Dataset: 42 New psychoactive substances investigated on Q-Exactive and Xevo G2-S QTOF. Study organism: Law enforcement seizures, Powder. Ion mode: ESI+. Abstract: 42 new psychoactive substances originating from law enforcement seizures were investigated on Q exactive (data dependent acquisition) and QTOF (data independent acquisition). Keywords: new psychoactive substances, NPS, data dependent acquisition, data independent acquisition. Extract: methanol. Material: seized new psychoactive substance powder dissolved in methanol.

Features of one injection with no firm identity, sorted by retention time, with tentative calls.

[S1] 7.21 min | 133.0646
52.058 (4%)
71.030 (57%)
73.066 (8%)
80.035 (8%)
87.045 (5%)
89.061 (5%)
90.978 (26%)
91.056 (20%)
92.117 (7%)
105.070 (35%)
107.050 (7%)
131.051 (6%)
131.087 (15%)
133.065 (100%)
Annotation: Ion formula C9H9O+; adduct and structure open.

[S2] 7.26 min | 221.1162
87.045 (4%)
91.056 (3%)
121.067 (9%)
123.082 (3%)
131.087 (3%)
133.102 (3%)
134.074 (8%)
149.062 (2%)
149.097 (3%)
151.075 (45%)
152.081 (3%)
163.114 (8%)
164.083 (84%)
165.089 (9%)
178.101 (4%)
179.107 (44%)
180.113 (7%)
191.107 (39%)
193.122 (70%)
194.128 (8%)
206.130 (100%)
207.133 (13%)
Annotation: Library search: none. Formula: undetermined. Neutral losses: CO to 193.122, CH2O to 191.107, C2H2O to 179.107.

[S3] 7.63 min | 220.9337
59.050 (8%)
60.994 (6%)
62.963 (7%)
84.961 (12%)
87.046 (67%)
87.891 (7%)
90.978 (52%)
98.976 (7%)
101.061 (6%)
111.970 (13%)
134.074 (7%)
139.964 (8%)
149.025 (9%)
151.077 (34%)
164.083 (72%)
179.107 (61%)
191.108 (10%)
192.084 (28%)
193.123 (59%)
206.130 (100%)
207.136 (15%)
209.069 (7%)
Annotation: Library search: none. Formula: undetermined.

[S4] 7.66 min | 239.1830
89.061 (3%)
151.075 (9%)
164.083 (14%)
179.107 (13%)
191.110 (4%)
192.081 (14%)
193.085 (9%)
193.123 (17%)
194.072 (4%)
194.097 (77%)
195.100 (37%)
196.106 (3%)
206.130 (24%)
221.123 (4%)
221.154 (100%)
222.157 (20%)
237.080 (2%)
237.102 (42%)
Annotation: Tentative composition C14H24NO2+. What was isolated is the M+1 isotope of that ion.

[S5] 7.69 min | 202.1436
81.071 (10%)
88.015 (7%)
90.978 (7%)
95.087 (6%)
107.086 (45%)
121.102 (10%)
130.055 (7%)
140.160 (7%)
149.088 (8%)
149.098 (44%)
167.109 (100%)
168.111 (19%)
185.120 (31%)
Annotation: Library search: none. Formula: undetermined. By mass alone: 95.087 C7H11+, 81.071 C6H9+.

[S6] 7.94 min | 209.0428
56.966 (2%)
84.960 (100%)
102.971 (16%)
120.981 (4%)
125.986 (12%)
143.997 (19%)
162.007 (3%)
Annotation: Reads as inorganic or metal-containing ion. Estimated probability 0.80.

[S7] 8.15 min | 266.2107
59.051 (13%) C3H7O+
64.048 (3%)
87.045 (7%) C4H7O2+ (C12H21N lost)
90.973 (3%)
90.978 (20%)
92.119 (3%)
98.985 (100%)
151.077 (19%) C9H11O2+ (C7H17N lost)
154.908 (3%)
164.083 (30%)
178.053 (4%)
179.107 (25%) C11H15O2+ (C5H13N lost)
182.905 (4%)
191.108 (5%)
193.123 (32%) C12H17O2+ (C4H11N lost)
194.129 (3%)
206.130 (40%)
221.154 (91%) C14H21O2+ (C2H7N lost)
222.142 (3%)
222.158 (22%)
Annotation: Tentative composition C16H28NO2+. Another ion of the same compound would help confirm this. Estimated probability 0.55.

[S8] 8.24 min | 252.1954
59.050 (24%) C3H7O+ (C12H19NO lost)
84.961 (11%)
88.094 (2%)
98.986 (12%)
101.061 (16%) C5H9O2+ (C10H17N lost)
107.088 (3%)
117.092 (4%) C6H13O2+ (C9H13N lost)
119.873 (3%)
137.061 (4%) C8H9O2+ (C7H17N lost)
143.999 (5%)
149.098 (4%)
150.069 (11%)
165.092 (23%) C10H13O2+ (C5H13N lost)
178.100 (5%)
179.109 (4%)
191.110 (17%)
196.893 (3%)
206.130 (87%)
207.138 (17%) C13H19O2+ (C2H7N lost)
235.169 (100%) C15H23O2+ (NH3 lost)
236.176 (16%)
252.198 (4%) precursor
Annotation: Tentative composition C15H26NO2+. Estimated probability 0.64.

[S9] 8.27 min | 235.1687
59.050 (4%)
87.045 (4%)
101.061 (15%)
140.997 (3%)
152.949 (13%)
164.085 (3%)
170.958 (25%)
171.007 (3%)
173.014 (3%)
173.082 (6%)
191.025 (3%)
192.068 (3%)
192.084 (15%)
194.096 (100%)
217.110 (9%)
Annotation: Tentative composition C15H23O2+. The call may need more than this one scan. Some main peaks are unassigned, so the spectrum may be mixed.

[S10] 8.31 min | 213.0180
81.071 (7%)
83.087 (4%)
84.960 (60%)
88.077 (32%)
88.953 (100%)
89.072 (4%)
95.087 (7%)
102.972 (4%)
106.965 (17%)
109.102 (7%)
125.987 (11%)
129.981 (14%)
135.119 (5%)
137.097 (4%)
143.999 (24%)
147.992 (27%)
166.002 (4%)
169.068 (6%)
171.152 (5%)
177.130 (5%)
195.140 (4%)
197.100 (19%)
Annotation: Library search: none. Formula: undetermined.

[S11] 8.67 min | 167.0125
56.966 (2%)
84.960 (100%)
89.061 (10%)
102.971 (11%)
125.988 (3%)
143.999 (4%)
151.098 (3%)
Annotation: Reads as inorganic or metal-containing ion. Estimated probability 0.80.

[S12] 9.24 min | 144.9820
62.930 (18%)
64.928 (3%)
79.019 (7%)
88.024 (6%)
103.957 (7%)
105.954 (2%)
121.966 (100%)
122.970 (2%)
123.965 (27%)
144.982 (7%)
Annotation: Reads as inorganic or metal-containing ion. Estimated probability 0.80.

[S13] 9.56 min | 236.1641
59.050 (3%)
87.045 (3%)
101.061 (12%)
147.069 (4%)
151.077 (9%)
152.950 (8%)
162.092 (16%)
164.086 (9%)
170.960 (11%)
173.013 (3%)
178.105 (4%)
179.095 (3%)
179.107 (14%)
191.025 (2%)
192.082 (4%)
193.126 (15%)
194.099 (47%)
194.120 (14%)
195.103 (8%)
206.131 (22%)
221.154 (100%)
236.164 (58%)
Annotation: Tentative composition C14H22NO2+.

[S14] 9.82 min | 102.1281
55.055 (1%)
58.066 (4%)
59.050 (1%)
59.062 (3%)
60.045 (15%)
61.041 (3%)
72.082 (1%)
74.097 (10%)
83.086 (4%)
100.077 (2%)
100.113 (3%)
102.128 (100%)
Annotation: Ion formula C6H16N+; adduct and structure open.

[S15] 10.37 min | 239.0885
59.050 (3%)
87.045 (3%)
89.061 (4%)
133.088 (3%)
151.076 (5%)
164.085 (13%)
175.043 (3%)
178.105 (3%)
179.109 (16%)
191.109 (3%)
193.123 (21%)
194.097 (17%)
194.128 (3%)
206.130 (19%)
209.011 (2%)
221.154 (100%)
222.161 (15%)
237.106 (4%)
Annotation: Tentative composition C10H16NaO5+. The call may need more than this one scan. Some main peaks are unassigned, so the spectrum may be mixed.

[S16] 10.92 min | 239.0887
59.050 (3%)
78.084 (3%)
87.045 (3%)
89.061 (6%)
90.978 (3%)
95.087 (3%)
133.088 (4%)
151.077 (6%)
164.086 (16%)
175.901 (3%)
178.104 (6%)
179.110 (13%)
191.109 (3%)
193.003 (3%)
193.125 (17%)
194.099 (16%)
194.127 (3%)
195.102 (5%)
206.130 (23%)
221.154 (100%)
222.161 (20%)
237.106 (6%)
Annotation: Tentative composition C10H16NaO5+. The call may need more than this one scan. Some main peaks are unassigned, so the spectrum may be mixed.

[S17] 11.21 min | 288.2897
57.071 (6%) C4H9+
71.087 (6%) C5H11+
88.077 (19%) C4H10NO+
90.978 (11%)
106.088 (30%) C4H12NO2+ (C13H26 lost)
288.290 (100%) precursor
Annotation: Ion formula C17H38NO2+; adduct and structure open. Estimated probability 1.00.
Chance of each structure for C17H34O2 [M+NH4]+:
  0.26 FA 17:0, CCCCCCCCCCCCCCCCC(=O)O
  0.25 Methyl hexadecanoate, CCCCCCCCCCCCCCCC(=O)OC
  0.49 not listed

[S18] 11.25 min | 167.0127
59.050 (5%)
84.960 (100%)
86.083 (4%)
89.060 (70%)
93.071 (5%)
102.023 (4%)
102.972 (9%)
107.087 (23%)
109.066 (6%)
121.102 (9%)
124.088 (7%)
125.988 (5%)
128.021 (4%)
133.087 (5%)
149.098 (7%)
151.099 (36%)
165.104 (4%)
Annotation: Reads as inorganic or metal-containing ion. This scan alone may not settle the call. Estimated probability 0.78.

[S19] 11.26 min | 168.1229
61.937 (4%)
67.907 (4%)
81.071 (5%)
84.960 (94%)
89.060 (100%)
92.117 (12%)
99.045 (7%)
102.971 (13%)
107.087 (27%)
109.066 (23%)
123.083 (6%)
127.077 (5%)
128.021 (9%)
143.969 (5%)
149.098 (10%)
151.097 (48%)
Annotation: Ion C6H18NO4+, likely [M+NH4]+ of C6H14O4; structure open.

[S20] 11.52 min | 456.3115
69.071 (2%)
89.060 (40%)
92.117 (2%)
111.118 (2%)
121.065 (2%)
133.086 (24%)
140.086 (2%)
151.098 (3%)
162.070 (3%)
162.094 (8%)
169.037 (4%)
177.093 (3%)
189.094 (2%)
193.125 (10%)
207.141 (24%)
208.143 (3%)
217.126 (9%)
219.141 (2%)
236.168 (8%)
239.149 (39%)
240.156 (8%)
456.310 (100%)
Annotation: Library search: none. Formula: undetermined. By mass alone: 111.118 C8H15+, 89.060 C4H9O2+, 69.071 C5H9+.

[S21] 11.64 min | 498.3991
71.087 (4%)
87.045 (12%) C4H7O2+
89.060 (100%) C4H9O2+
90.977 (67%)
97.102 (7%) C7H13+
111.118 (4%)
133.086 (57%) C6H13O3+
151.098 (3%)
158.964 (38%)
177.115 (14%)
195.125 (9%)
197.193 (8%)
199.048 (4%)
211.084 (4%)
226.931 (3%)
226.952 (50%)
239.152 (6%) C10H23O6+
283.175 (75%) C12H27O7+
284.179 (13%)
362.934 (3%)
463.372 (3%)
483.354 (15%)
Annotation: Tentative composition C25H56NO8+. Estimated probability 0.67.
Chance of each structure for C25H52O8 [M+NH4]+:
  0.09 OCCCCCCCCCCCCCOCCOCCOCCOCCOCCOCCO (in silico)
  0.03 CCCCCCCCCCCC(O)COCCOCCOCCOCCOCCOCCO (in silico)
  0.88 not listed

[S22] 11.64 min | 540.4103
79.071 (3%)
83.087 (5%) C6H11+
89.060 (96%) C4H9O2+
133.086 (60%) C6H13O3+
159.934 (4%)
177.115 (18%) C8H17O4+
179.182 (4%)
195.125 (5%) C8H19O5+
197.193 (22%)
239.152 (8%)
327.166 (6%) C13H27O9+
327.201 (100%) C14H31O8+
328.209 (7%)
359.256 (4%)
Annotation: Ion C27H58NO9+, likely [M+NH4]+ of C27H54O9; structure open. Likely class: Carboxylic acids and derivatives. This scan alone may not settle the call. Estimated probability 0.92.
Chance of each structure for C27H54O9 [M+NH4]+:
  0.25 CCCCCCCCCCCCCOCCOCCOCCOCCOCCOCCOCC(=O)O
  0.03 CCCCCCCCCCCCCOC(=O)COCCOCCOCCOCCOCCOCCO (in silico)
  0.72 not listed
